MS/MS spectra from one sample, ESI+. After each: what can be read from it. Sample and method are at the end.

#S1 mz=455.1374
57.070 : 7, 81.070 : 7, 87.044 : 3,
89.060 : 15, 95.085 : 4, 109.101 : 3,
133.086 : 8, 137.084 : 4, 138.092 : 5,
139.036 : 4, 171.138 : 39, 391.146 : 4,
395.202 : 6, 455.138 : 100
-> Fragments with one fitting formula: 171.138 C10H19O2+, 138.092 C8H12NO+, 109.101 C8H13+, 95.085 C7H11+, 89.060 C4H9O2+, 87.044 C4H7O2+, 81.070 C6H9+, 57.070 C4H9+. Possible markers: 89.060 (polyethylene glycol unit). Eluted at 5.3 min.

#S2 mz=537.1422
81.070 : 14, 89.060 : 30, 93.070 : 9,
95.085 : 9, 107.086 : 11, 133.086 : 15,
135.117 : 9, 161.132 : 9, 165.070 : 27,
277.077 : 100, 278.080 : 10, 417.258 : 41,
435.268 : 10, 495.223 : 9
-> Fragments with one fitting formula: 161.132 C12H17+, 135.117 C10H15+, 107.086 C8H11+, 95.085 C7H11+, 93.070 C7H9+, 89.060 C4H9O2+, 81.070 C6H9+. Possible markers: 89.060 (polyethylene glycol unit). Eluted at 4.7 min.

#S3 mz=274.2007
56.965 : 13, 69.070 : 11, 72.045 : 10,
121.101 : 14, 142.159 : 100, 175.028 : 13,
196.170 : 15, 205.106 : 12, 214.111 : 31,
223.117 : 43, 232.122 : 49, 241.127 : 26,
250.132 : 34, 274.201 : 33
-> Best ion formula, uncertain: C14H28NO4+. Some main peaks are unassigned, so the spectrum may be mixed. Eluted at 4.4 min.

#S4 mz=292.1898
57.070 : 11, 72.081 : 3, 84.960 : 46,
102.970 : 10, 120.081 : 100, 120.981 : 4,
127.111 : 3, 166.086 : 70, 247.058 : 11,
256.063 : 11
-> Tentatively Phe-C8:0, CCCCCCCC(=O)NC(Cc1ccccc1)C(=O)O (C17H25NO3, [M+H]+). Class: Carboxylic acids and derivatives. Eluted at 5.3 min.
Peak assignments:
57.070 C4H9+
120.081 C8H10N+
166.086 C9H12NO2+
Structure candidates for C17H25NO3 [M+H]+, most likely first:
Phe-C8:0, CCCCCCCC(=O)NC(Cc1ccccc1)C(=O)O (0.69)
not listed (0.31)

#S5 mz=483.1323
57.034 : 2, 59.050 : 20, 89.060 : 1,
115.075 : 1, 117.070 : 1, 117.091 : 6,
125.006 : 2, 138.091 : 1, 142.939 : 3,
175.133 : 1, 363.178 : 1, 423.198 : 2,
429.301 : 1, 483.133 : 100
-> Fragments with one fitting formula: 138.091 C8H12NO+, 117.091 C6H13O2+, 117.070 C9H9+, 115.075 C6H11O2+, 89.060 C4H9O2+, 59.050 C3H7O+, 57.034 C3H5O+. Candidate ion formulas, none certain: C22H27O10S+, score 0.09. Eluted at 4.6 min.

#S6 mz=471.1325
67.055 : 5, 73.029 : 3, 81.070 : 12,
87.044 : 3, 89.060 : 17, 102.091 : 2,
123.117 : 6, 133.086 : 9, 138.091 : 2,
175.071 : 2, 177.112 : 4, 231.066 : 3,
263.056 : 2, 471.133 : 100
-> Fragments with one fitting formula: 138.091 C8H12NO+, 123.117 C9H15+, 102.091 C5H12NO+, 89.060 C4H9O2+, 87.044 C4H7O2+, 81.070 C6H9+, 73.029 C3H5O2+, 67.055 C5H7+. Possible markers: 89.060 (polyethylene glycol unit). Candidate ion formulas, none certain: C22H23N4O6S+, score 0.09. Eluted at 4.8 min.

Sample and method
Organism or sample type: Homo sapiens
Acquired on: Q Exactive
Study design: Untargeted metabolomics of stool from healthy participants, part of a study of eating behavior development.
Run details: clinical group: healthy; material: stool; extract: ethanol-water (9:1); method: C18 RP-UHPLC, Q Exactive, positive mode
Project: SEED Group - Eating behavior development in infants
